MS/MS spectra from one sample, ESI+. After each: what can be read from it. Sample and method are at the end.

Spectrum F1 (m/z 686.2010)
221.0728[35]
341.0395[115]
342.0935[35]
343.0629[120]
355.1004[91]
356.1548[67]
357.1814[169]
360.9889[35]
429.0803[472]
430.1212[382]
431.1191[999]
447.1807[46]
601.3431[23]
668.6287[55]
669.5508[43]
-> Likely siloxane background ion. A better scan would help confirm this. Confidence 0.93. RT 32.5 min.

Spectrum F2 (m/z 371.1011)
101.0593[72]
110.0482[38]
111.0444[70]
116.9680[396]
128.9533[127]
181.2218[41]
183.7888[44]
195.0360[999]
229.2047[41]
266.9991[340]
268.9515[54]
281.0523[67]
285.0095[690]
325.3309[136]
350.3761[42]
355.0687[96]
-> Likely siloxane background ion. Confidence 0.95. RT 32.5 min.

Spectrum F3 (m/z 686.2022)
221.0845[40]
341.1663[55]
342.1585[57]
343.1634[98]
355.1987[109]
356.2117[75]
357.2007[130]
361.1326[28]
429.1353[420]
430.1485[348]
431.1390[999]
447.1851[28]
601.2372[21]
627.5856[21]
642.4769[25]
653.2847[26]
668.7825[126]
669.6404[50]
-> Likely siloxane background ion. A better scan would help confirm this. Confidence 0.93. RT 33.5 min.

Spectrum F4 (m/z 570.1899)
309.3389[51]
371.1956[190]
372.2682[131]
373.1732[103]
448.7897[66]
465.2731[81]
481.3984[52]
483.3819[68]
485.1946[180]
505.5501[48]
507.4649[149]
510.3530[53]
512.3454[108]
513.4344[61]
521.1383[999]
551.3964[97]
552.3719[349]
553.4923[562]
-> Tentatively Firsocostat, COc1ccccc1C(Cn1c(=O)n(C(C)(C)C(=O)O)c(=O)c2c(C)c(-c3ncco3)sc21)OC1CCOCC1 (C28H31N3O8S, [M+H]+). Confidence 0.54. RT 33.8 min.
Annotated peaks: 521.1383 C27H25N2O7S+ (CH7NO lost); 485.1946 C28H27N3O5+•; 373.1732 C24H25N2S+ (C4H7NO8 lost); 371.1956 C21H27N2O4+ (C7H5NO4S lost)

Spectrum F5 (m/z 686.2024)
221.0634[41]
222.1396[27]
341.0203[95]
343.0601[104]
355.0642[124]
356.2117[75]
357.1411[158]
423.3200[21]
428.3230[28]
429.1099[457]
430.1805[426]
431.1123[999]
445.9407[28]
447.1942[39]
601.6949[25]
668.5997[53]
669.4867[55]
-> Likely siloxane background ion. A better scan would help confirm this. Confidence 0.93. RT 34.6 min.

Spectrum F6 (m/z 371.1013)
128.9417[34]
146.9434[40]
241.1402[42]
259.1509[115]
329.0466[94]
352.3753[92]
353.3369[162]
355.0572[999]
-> Likely siloxane background ion. A better scan would help confirm this. Confidence 0.93. RT 35.4 min.

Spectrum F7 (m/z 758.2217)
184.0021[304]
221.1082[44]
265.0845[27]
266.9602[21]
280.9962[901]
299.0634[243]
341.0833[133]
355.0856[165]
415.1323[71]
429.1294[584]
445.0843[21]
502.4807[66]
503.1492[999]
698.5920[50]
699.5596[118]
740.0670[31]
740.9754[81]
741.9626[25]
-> Likely siloxane background ion. A better scan would help confirm this. Confidence 0.93. RT 37.9 min.

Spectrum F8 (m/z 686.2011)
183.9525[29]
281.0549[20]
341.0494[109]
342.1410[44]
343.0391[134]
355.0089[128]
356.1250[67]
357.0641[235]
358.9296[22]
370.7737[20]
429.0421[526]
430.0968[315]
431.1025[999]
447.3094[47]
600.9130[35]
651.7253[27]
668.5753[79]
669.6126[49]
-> Likely siloxane background ion. A better scan would help confirm this. Confidence 0.93. RT 38.1 min.

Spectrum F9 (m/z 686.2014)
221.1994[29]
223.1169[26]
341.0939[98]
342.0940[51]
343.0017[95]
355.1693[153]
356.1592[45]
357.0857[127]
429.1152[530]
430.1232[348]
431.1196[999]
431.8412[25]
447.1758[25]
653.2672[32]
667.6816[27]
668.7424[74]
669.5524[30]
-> Likely siloxane background ion. A better scan would help confirm this. Confidence 0.93. RT 39.1 min.

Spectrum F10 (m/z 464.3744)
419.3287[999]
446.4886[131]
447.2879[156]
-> Tentative composition C28H50NO4+. A better scan would help confirm this. Some main peaks are unassigned, so the spectrum may be mixed. RT 40.0 min.

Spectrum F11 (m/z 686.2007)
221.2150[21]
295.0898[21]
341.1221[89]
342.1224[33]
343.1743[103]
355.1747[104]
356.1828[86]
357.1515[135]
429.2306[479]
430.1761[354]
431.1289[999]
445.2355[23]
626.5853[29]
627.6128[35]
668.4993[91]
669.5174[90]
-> Likely siloxane background ion. A better scan would help confirm this. Confidence 0.93. RT 40.1 min.

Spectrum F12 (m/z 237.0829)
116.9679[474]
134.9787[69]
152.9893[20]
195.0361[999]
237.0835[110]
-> Probably not a sample metabolite as such: calcium adduct ion, CaC8H21O3S+. Confidence 0.93. RT 40.4 min.

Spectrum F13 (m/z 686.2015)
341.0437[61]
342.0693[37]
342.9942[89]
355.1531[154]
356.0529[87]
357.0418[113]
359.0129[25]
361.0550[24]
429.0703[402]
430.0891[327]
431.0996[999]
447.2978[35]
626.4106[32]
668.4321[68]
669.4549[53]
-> Likely siloxane background ion. A better scan would help confirm this. Confidence 0.93. RT 42.4 min.

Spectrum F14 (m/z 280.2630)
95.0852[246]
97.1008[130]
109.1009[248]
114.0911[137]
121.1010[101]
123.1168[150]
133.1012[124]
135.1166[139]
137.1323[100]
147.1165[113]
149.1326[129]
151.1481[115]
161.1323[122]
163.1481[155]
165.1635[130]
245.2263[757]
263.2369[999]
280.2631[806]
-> Probably FA 18:2 amide, C18H33NO, as [M+H]+. Confidence 0.70. RT 42.6 min.
Annotated peaks: 280.2631 precursor; 263.2369 C18H31O+ (NH3 lost); 245.2263 C18H29+ (H2O + NH3 lost); 165.1635 C12H21+ (C6H13NO lost); 163.1481 C12H19+ (C6H15NO lost); 151.1481 C11H19+ (C7H15NO lost); 149.1326 C11H17+ (C7H17NO lost); 147.1165 C11H15+ (C7H19NO lost); 137.1323 C10H17+ (C8H17NO lost); 135.1166 C10H15+ (C8H19NO lost); 133.1012 C10H13+ (C8H21NO lost); 123.1168 C9H15+ (C9H19NO lost); 121.1010 C9H13+ (C9H21NO lost); 114.0911 C6H12NO+ (C12H22 lost); 109.1009 C8H13+ (C10H21NO lost); 97.1008 C7H13+ (C11H21NO lost); 95.0852 C7H11+ (C11H23NO lost)

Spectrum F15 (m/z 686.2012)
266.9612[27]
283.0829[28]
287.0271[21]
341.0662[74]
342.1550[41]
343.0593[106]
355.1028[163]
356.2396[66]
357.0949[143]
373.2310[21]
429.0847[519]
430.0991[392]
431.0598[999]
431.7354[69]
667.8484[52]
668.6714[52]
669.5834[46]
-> Likely siloxane background ion. A better scan would help confirm this. Confidence 0.93. RT 43.3 min.

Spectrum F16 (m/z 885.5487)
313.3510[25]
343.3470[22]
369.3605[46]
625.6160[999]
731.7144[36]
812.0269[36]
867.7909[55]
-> Tentative composition C47H82O13P+. A better scan would help confirm this. Some main peaks are unassigned, so the spectrum may be mixed. RT 44.8 min.

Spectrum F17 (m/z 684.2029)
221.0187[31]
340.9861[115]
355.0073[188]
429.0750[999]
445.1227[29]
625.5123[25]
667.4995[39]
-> Likely siloxane background ion. A better scan would help confirm this. Confidence 0.93. RT 45.0 min.

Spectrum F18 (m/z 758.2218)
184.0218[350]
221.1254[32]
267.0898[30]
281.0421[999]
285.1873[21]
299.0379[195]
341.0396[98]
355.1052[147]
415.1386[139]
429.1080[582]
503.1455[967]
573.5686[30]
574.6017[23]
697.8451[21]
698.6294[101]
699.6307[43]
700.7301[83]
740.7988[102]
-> Likely siloxane background ion. A better scan would help confirm this. Confidence 0.93. RT 45.2 min.

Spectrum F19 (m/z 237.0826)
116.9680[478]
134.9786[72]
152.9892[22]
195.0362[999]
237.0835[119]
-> Probably not a sample metabolite as such: calcium adduct ion, CaC8H21O3S+. Confidence 0.93. RT 45.7 min.

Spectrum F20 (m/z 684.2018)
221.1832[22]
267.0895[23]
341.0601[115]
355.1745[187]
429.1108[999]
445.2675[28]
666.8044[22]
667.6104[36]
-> Likely siloxane background ion. A better scan would help confirm this. Confidence 0.93. RT 47.4 min.

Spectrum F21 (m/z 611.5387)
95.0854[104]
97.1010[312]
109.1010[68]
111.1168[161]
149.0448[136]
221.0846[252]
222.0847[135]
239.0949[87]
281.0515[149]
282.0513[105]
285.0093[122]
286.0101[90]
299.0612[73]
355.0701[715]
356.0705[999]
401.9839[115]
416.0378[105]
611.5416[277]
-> Low-mass fragments fit 111.1168 C8H15+, 109.1010 C8H13+, 97.1010 C7H13+, 95.0854 C7H11+. RT 48.0 min.

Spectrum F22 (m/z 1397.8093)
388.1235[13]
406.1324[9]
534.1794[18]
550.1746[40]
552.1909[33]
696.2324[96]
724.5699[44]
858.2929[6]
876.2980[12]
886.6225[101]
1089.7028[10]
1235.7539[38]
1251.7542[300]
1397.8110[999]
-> Neutral losses: C6H10O4 to 1251.7542, C6H10O5 to 1235.7539. RT 48.9 min.

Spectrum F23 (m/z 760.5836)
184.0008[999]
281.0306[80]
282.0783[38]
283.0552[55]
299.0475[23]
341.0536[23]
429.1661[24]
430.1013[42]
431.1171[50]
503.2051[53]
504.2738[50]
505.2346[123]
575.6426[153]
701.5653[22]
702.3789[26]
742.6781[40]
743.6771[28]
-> Probably PC 34:1, C42H82NO8P, as [M+H]+. Confidence 0.71. RT 49.2 min.
Annotated peaks: 184.0008 C3H7NO6P+

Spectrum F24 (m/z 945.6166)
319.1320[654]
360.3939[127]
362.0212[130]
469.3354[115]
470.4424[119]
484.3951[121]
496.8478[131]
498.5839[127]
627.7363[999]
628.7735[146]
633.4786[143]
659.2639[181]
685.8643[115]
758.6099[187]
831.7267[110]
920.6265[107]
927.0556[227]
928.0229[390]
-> Tentative composition C49H90N2O13P+. Another ion of the same compound would help confirm this. Some main peaks are unassigned, so the spectrum may be mixed. RT 50.0 min.

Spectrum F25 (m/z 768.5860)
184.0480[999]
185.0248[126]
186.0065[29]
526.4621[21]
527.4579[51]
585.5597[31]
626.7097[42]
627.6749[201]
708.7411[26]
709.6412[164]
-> Tentative composition C44H83NO7P+. A better scan would help confirm this. RT 55.0 min.

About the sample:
Species: Homo sapiens
MS platform: LTQ Orbitrap Velos
Method: lipidomics, positive mode
Treatment: MERS-CoV expressing RFP infection
Time: 3 hours
Material: Calu-3 2B4 cells
Data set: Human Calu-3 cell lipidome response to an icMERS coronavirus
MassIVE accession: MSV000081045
